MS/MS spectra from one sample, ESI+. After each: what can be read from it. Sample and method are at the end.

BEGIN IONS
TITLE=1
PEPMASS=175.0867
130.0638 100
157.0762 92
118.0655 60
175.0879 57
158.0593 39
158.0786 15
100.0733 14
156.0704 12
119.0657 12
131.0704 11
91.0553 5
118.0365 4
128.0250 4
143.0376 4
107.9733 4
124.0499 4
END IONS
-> Ranked ion formulas (unconfirmed): C10H11N2O+, score 0.98. The first would be C10H10N2O as [M+H]+. If C10H11N2O+: fragment formulas: 158.0593 C10H8NO+, 157.0762 C10H9N2+, 130.0638 C9H8N+, 118.0655 C8H8N+. Mass differences fit NH3 to 158.0593, H2O to 157.0762. Observed at 49 s.

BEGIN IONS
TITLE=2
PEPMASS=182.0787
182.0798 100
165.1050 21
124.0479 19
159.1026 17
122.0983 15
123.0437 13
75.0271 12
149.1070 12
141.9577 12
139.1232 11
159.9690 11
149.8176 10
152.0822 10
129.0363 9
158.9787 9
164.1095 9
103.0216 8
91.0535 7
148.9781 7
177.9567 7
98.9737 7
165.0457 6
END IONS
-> Fragments with one fitting formula: 91.0535 C7H7+. Often a marker: 91.0535 (benzyl or tropylium); isomers are possible. Observed at 56 s.

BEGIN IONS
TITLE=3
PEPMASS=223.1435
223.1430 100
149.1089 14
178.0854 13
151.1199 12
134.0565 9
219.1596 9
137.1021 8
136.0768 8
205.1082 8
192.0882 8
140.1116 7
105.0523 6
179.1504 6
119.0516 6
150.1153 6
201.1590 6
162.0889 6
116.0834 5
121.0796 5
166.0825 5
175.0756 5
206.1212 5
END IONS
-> Tentative composition C12H19N2O2+. Observed at 51 s.

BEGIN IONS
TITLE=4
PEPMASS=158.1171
158.1168 100 C8H16NO2+ (precursor)
98.0962 22 C6H12N+ (loss of C2H4O2)
140.1071 21 C8H14NO+ (loss of H2O)
86.0586 12
112.0762 8 C6H10NO+ (loss of C2H6O)
87.0671 6
90.0552 6 C3H8NO2+ (loss of C5H8)
130.0641 5
122.0954 4 C8H12N+ (loss of 2 H2O)
88.0753 3 C4H10NO+ (loss of C4H6O)
140.1414 3
132.0803 2
156.0671 2
104.0727 2
140.0722 2
96.0778 2
118.0269 1
141.1116 1
115.0558 1
79.0540 1 C6H7+ (loss of C2H9NO2)
94.0673 1
100.0764 1 C5H10NO+ (loss of C3H6O)
END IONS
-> Ion C8H16NO2+, likely [M+H]+ of C8H15NO2; structure open. Confidence 0.81. Observed at 48 s.

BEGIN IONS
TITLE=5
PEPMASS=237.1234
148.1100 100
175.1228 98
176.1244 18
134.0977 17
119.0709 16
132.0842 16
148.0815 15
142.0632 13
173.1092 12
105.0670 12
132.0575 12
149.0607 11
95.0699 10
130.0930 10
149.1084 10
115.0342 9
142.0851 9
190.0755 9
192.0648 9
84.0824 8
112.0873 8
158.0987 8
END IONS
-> Ion C12H17N2O3+, likely [M+H]+ of C12H16N2O3; structure open. Observed at 42 s.

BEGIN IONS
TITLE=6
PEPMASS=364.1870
188.0710 100 C11H10NO2+
146.0591 53 C9H8NO+
159.0900 32
205.0984 27
143.0726 19 C10H9N+•
144.0816 17 C10H10N+
233.1343 13
189.0727 12
115.0590 12
274.1527 11 C15H20N3O2+ (loss of C3H6O3)
354.1146 11
118.0643 9 C8H8N+
132.0689 9
195.0336 9
145.9952 9
206.0380 8
187.1169 8
112.0783 8
246.1072 8 C9H16N3O5+
84.0799 7 C5H10N+
145.0865 7
157.0534 7
END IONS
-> Tentative composition C18H26N3O5+. Confidence 0.58. Observed at 52 s.
Candidates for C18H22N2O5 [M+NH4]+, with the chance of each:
  O=C(O)CCCCCC(=O)NC(Cc1c[nH]c2ccccc12)C(=O)O (in silico) (0.11)
  COC(=O)CCCCC(=O)NC(Cc1c[nH]c2ccccc12)C(=O)O (in silico) (0.03)
  none of these (0.86)

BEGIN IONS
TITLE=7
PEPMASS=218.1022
130.0487 100 C5H8NO3+ (loss of C4H8O2)
148.0611 93 C5H10NO4+ (loss of C4H6O)
84.0441 48 C4H6NO+
102.0541 32 C4H8NO2+
149.0660 21
172.0941 17
211.0596 16
116.9890 15
189.0934 14
135.0328 14
146.0846 14
117.0573 13 C8H7N+•
131.0823 11
132.0797 11
192.1011 11
181.0491 10
94.0668 10
139.0957 10
170.0630 10
193.0394 10
156.0527 10
144.0318 9
END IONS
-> [M+H]+ of C9H15NO5; best candidate, uncertain: 2-(butanoylamino)pentanedioic acid, CCCC(=O)NC(CCC(=O)O)C(=O)O. Class: Carboxylic acids and derivatives. Confidence 0.50. Observed at 43 s.
Candidates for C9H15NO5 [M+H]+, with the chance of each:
  2-(butanoylamino)pentanedioic acid, CCCC(=O)NC(CCC(=O)O)C(=O)O (0.50)
  none of these (0.50)

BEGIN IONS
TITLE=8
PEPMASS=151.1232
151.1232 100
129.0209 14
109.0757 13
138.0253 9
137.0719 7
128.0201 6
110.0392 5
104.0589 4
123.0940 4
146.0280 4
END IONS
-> Tentative composition C9H15N2+. The call may need more than this one scan. Observed at 50 s.

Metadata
Organism or sample type: Homo sapiens
Mass spectrometer: maXis
Material: feces
Method: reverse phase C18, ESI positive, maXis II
Extract: methanol-water (1:1)
Clinical group: healthy
Project: twin study
